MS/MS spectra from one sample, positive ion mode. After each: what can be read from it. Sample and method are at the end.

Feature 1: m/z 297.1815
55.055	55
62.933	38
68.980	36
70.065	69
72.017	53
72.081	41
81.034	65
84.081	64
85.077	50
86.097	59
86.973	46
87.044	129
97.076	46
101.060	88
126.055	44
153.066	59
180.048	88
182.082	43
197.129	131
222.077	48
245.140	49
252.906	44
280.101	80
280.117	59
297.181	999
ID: Ion formula probably C15H25N2O4+. A better scan would help confirm this. Elutes at 1.5 min.
Peaks:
- m/z 297.181 C15H25N2O4+ precursor
- m/z 197.129 C10H17N2O2+
- m/z 182.082 C9H12NO3+
- m/z 153.066 C7H9N2O2+
- m/z 126.055 C6H8NO2+
- m/z 101.060 C5H9O2+
- m/z 97.076 C5H9N2+
- m/z 87.044 C4H7O2+
- m/z 86.097 C5H12N+
- m/z 85.077 C4H9N2+
- m/z 84.081 C5H10N+
- m/z 81.034 C5H5O+
- m/z 72.081 C4H10N+
- m/z 70.065 C4H8N+
- m/z 55.055 C4H7+

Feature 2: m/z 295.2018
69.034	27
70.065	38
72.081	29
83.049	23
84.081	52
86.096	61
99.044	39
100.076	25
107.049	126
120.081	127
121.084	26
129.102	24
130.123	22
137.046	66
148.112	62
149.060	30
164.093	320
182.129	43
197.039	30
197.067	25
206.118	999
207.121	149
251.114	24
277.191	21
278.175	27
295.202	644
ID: Fragments with one fitting formula: 148.112 C10H14N+, 120.081 C8H10N+, 107.049 C7H7O+, 86.096 C5H12N+, 84.081 C5H10N+. Formula: undetermined. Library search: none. Elutes at 1.0 min.

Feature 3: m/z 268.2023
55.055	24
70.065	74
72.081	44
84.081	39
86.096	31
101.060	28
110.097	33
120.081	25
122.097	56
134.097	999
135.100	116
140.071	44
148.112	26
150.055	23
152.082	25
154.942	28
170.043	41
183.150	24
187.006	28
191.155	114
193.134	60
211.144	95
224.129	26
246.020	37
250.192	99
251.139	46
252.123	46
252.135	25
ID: Ion formula probably C14H26N3O2+. Elutes at 0.8 min.
Peaks:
- m/z 250.192 C14H24N3O+ (H2O lost)
- m/z 211.144 C11H19N2O2+ (C3H7N lost)
- m/z 193.134 C11H17N2O+ (C3H9NO lost)
- m/z 191.155 C12H19N2+ (C2H7NO2 lost)
- m/z 140.071 C7H10NO2+
- m/z 134.097 C9H12N+
- m/z 122.097 C8H12N+
- m/z 72.081 C4H10N+
- m/z 70.065 C4H8N+

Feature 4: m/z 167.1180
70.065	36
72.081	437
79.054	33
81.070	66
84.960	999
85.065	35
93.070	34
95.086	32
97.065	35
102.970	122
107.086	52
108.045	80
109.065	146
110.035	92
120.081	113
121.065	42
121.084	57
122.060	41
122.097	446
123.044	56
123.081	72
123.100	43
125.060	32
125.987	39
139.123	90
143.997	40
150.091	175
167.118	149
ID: Ion formula probably C9H15N2O+. Elutes at 0.9 min.
Peaks:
- m/z 167.118 C9H15N2O+ precursor
- m/z 150.091 C9H12NO+ (NH3 lost)
- m/z 139.123 C8H15N2+ (CO lost)
- m/z 123.081 C8H11O+ (CH4N2 lost)
- m/z 122.097 C8H12N+ (CH3NO lost)
- m/z 122.060 C7H8NO+ (C2H7N lost)
- m/z 121.065 C8H9O+ (CH6N2 lost)
- m/z 120.081 C8H10N+ (CH5NO lost)
- m/z 109.065 C7H9O+ (C2H6N2 lost)
- m/z 108.045 C6H6NO+ (C3H9N lost)
- m/z 107.086 C8H11+ (CH4N2O lost)
- m/z 81.070 C6H9+ (C3H6N2O lost)
- m/z 72.081 C4H10N+ (C5H5NO lost)
Chance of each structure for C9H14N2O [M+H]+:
- NCCCCn1cccc1C=O (in silico) 15%
- something else 85%

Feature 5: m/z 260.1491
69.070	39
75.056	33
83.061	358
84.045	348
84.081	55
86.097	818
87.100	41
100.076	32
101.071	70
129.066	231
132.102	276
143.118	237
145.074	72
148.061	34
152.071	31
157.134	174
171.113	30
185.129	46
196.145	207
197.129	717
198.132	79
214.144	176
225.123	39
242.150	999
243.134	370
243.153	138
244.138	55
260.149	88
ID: Ion formula probably C12H22NO5+. This ion alone may not settle the call. Much of the strong signal is not assigned to this ion. Elutes at 0.5 min.

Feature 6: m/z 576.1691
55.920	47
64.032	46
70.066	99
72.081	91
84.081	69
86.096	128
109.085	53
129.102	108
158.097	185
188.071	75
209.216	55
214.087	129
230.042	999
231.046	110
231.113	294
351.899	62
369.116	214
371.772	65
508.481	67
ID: Fragments with one fitting formula: 158.097 C11H12N+, 129.102 C6H13N2O+, 86.096 C5H12N+, 84.081 C5H10N+, 72.081 C4H10N+, 70.066 C4H8N+. Formula: undetermined. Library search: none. Elutes at 2.1 min.

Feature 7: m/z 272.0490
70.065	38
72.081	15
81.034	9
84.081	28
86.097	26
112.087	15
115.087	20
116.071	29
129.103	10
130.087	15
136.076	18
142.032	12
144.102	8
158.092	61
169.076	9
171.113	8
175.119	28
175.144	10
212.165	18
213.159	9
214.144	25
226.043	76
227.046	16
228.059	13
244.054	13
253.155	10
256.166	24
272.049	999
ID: Ion formula probably C13H10N3O2S+. Elutes at 2.1 min.

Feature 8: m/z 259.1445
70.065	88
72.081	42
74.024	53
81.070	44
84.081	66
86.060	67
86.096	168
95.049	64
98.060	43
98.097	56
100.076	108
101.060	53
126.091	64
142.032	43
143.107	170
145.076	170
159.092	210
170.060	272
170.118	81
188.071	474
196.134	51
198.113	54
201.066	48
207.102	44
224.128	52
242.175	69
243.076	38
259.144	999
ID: Fragments with one fitting formula: 159.092 C10H11N2+, 145.076 C9H9N2+, 143.107 C8H15O2+, 126.091 C7H12NO+, 101.060 C5H9O2+, 100.076 C5H10NO+, 98.097 C6H12N+, 98.060 C5H8NO+, 95.049 C6H7O+, 86.096 C5H12N+, 86.060 C4H8NO+, 84.081 C5H10N+, 81.070 C6H9+, 74.024 C2H4NO2+, 72.081 C4H10N+, 70.065 C4H8N+. Commonly read as 159.092 (tryptophan immonium), 86.096 (leucine or isoleucine immonium), 70.065 (proline immonium), though other structures fit. Formula candidates: C15H19N2O2+ (89% of fragment height). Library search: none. Elutes at 2.0 min.

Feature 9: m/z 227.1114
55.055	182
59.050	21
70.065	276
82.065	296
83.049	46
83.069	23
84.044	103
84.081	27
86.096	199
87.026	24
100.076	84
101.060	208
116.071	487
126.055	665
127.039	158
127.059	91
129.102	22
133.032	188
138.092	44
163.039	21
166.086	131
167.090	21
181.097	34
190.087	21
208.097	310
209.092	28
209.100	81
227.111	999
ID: The ion is C11H16NO4+. The selected precursor is its M+1 isotope peak. Elutes at 0.7 min.

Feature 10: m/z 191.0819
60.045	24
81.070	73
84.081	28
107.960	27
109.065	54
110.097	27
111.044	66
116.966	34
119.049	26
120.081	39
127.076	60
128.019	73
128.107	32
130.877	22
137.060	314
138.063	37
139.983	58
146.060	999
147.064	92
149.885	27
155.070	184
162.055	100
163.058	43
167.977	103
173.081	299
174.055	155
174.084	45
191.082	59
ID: Ion C10H11N2O2+, likely [M+H]+ of C10H10N2O2; structure open. Elutes at 1.4 min.
Peaks:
- m/z 191.082 C10H11N2O2+ precursor
- m/z 174.055 C10H8NO2+ (NH3 lost)
- m/z 162.055 C9H8NO2+ (CH3N lost)
- m/z 146.060 C9H8NO+ (CH3NO lost)
- m/z 137.060 C8H9O2+ (C2H2N2 lost)
- m/z 111.044 C6H7O2+ (C4H4N2 lost)
- m/z 109.065 C7H9O+ (C3H2N2O lost)
- m/z 81.070 C6H9+

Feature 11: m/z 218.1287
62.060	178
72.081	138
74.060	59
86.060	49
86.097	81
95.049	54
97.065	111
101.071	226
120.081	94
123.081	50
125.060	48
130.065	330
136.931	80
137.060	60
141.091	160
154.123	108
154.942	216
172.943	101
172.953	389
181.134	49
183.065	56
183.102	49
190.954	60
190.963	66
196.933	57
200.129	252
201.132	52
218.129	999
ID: Fragments with one fitting formula: 154.123 C9H16NO+, 141.091 C8H13O2+, 130.065 C9H8N+, 123.081 C8H11O+, 120.081 C8H10N+, 97.065 C6H9O+, 95.049 C6H7O+, 86.097 C5H12N+, 86.060 C4H8NO+, 72.081 C4H10N+, 62.060 C2H8NO+. Commonly read as 130.065 (indole methylene), 120.081 (phenylalanine immonium), 86.097 (leucine or isoleucine immonium), though other structures fit. Formula: undetermined. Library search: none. Elutes at 1.1 min.

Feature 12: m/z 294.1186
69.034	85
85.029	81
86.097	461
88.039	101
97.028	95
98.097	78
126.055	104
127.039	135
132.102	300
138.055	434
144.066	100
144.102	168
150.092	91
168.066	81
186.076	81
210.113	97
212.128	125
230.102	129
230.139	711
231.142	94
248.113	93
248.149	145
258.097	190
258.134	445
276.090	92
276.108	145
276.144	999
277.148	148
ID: The ion is C11H20NO8+. A better scan would help confirm this. Elutes at 0.3 min.

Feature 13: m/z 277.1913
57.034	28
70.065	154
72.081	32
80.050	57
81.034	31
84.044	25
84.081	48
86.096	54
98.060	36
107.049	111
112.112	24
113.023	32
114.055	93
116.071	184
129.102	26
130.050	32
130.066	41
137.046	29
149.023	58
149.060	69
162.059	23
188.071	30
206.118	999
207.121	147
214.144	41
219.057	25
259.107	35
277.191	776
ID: Ion formula probably C16H25N2O2+. Elutes at 1.0 min.
Peaks:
- m/z 277.191 C16H25N2O2+ precursor
- m/z 206.118 C12H16NO2+ (C4H9N lost)
- m/z 149.060 C9H9O2+
- m/z 130.066 C9H8N+
- m/z 116.071 C5H10NO2+
- m/z 114.055 C5H8NO2+
- m/z 107.049 C7H7O+
- m/z 86.096 C5H12N+
- m/z 84.081 C5H10N+
- m/z 80.050 C5H6N+
- m/z 70.065 C4H8N+

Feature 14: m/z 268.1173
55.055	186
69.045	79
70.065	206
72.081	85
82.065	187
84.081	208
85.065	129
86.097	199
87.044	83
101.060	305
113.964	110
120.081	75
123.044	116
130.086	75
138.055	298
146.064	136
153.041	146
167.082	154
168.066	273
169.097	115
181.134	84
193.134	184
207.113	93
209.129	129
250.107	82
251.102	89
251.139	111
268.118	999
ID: Ion formula probably C13H18NO5+. A better scan would help confirm this. Elutes at 0.6 min.
Peaks:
- m/z 268.118 C13H18NO5+ precursor
- m/z 250.107 C13H16NO4+ (H2O lost)
- m/z 168.066 C8H10NO3+
- m/z 138.055 C7H8NO2+
- m/z 130.086 C6H12NO2+
- m/z 123.044 C7H7O2+
- m/z 120.081 C8H10N+
- m/z 101.060 C5H9O2+
- m/z 87.044 C4H7O2+
- m/z 86.097 C5H12N+
- m/z 85.065 C5H9O+
- m/z 84.081 C5H10N+
- m/z 82.065 C5H8N+
- m/z 72.081 C4H10N+
- m/z 70.065 C4H8N+
- m/z 55.055 C4H7+

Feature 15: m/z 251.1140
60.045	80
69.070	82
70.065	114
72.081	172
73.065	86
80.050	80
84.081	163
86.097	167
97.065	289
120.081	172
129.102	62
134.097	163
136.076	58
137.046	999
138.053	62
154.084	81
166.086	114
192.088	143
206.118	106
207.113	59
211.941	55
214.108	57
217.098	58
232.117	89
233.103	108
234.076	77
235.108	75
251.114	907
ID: Ion formula probably C11H15N4O3+. Elutes at 0.9 min.
Peaks:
- m/z 251.114 C11H15N4O3+ precursor
- m/z 233.103 C11H13N4O2+ (H2O lost)
- m/z 166.086 C9H12NO2+ (C2H3N3O lost)
- m/z 137.046 C5H5N4O+
- m/z 136.076 C8H10NO+
- m/z 134.097 C9H12N+
- m/z 120.081 C8H10N+
- m/z 97.065 C6H9O+
- m/z 86.097 C5H12N+
- m/z 84.081 C5H10N+
- m/z 80.050 C5H6N+
- m/z 73.065 C4H9O+
- m/z 72.081 C4H10N+
- m/z 70.065 C4H8N+
- m/z 69.070 C5H9+
- m/z 60.045 C2H6NO+
Chance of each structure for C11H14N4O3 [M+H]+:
- Aristeromycin M, CC1CC(n2cnc3c(=O)[nH]cnc32)C(O)C1O 20%
- something else 80%

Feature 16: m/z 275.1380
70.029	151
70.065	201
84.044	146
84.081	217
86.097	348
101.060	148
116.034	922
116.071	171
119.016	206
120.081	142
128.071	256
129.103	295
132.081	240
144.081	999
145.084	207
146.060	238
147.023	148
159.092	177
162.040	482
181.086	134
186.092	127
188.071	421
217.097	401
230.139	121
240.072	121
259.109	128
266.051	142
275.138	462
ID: Fragments with one fitting formula: 159.092 C10H11N2+, 144.081 C10H10N+, 132.081 C9H10N+, 129.103 C6H13N2O+, 128.071 C6H10NO2+, 120.081 C8H10N+, 116.071 C5H10NO2+, 116.034 C4H6NO3+, 101.060 C5H9O2+, 86.097 C5H12N+, 84.081 C5H10N+, 84.044 C4H6NO+, 70.065 C4H8N+, 70.029 C3H4NO+. Commonly read as 159.092 (tryptophan immonium), 86.097 (leucine or isoleucine immonium), 84.081 (lysine or pipecolate immonium), though other structures fit. Formula: undetermined. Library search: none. Elutes at 2.1 min.

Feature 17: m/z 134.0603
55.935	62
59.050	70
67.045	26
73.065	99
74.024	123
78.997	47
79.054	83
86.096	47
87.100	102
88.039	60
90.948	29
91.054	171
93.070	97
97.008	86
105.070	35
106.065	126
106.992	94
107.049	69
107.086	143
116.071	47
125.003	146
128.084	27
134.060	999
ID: Ion formula probably C8H8NO+. Elutes at 1.9 min.

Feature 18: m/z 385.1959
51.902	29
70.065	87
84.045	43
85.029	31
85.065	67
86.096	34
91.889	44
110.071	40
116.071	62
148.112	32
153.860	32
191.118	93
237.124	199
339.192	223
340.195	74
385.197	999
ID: Ion formula probably C18H29N2O7+. A better scan would help confirm this. Elutes at 1.1 min.
Peaks:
- m/z 385.197 C18H29N2O7+ precursor
- m/z 339.192 C17H27N2O5+ (CH2O2 lost)
- m/z 237.124 C12H17N2O3+
- m/z 191.118 C11H15N2O+
- m/z 148.112 C10H14N+
- m/z 116.071 C5H10NO2+
- m/z 86.096 C5H12N+
- m/z 85.065 C5H9O+
- m/z 85.029 C4H5O2+
- m/z 84.045 C4H6NO+
- m/z 70.065 C4H8N+

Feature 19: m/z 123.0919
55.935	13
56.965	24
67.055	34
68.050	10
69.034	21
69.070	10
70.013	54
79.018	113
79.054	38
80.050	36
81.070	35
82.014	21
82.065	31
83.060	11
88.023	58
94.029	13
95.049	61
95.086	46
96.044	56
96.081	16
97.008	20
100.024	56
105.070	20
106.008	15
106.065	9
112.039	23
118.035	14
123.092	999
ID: Ion formula probably C7H11N2+. This spectrum alone may not be enough to confirm it. Elutes at 1.6 min.
